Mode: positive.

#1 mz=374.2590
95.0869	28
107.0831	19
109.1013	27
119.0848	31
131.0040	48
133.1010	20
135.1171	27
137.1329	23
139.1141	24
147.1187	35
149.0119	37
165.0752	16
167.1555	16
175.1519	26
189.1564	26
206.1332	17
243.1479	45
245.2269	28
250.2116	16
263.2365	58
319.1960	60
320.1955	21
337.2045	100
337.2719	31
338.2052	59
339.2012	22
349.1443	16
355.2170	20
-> Fragments with one fitting formula: 167.1555 C10H19N2+, 95.0869 C7H11+. Tentative formulas, best first: C19H36NO6+ 0.11. Elutes at 10.9 min.

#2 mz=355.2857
91.0547	9	C7H7+
93.0701	15	C7H9+
95.0862	49	C7H11+
105.0703	19	C8H9+
107.0865	26	C8H11+
109.1013	60	C8H13+
111.0807	8	C7H11O+
119.0866	25	C9H11+
121.1014	36	C9H13+
123.1171	25	C9H15+
133.1012	45	C10H13+
135.1161	21	C10H15+
137.1326	21	C10H17+
147.1170	42	C11H15+
149.1330	27	C11H17+
151.1492	13	C11H19+
161.1328	45	C12H17+ (loss of C9H22O4)
162.1382	9
163.1494	33	C12H19+ (loss of C9H20O4)
175.1492	45	C13H19+ (loss of C8H20O4)
177.1641	11	C13H21+ (loss of C8H18O4)
189.1647	16	C14H21+ (loss of C7H18O4)
203.1811	7
245.2267	70	C18H29+ (loss of C3H10O4)
246.2307	16
263.2379	100	C18H31O+ (loss of C3H8O3)
264.2391	13
337.2764	22	C21H37O3+ (loss of H2O)
-> C21H39O4+; most likely C21H38O4 as [M+H]+. No structure assigned. Estimated probability 0.92. Elutes at 11.0 min.

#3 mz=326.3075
91.0548	16	C7H7+
95.0872	15	C7H11+
97.1008	11	C7H13+
98.0599	12	C5H8NO+
99.0452	12	C5H7O2+
107.0854	23	C8H11+
108.0872	11
109.1014	24	C8H13+
111.1159	12	C8H15+
120.0925	12
121.1011	34	C9H13+
126.0962	7
135.1170	36	C10H15+ (loss of C10H25NO2)
139.1135	17	C9H15O+ (loss of C11H25NO)
139.1376	8
149.1334	25	C11H17+ (loss of C9H23NO2)
150.1368	12
151.1456	12
153.1270	9	C10H17O+ (loss of C10H23NO)
163.1501	16	C12H19+ (loss of C8H21NO2)
247.2424	11	C18H31+ (loss of C2H9NO2)
248.2485	10
265.2505	9	C18H33O+ (loss of C2H7NO)
308.2951	100	C20H38NO+ (loss of H2O)
308.3449	11
309.2812	97	C20H37O2+ (loss of NH3)
310.2802	24
326.3087	25	C20H40NO2+ (precursor)
-> A weak lead: NAE 18:1, C20H39NO2, [M+H]+. Estimated probability 0.55. Elutes at 11.0 min.

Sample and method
Listed for the study as a whole: Homo sapiens, Rattus norvegicus
Acquired on: maXis
Preparation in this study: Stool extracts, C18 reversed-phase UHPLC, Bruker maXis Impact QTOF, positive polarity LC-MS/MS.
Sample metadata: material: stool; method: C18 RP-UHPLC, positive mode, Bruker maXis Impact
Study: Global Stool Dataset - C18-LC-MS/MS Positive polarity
Keywords: Stool
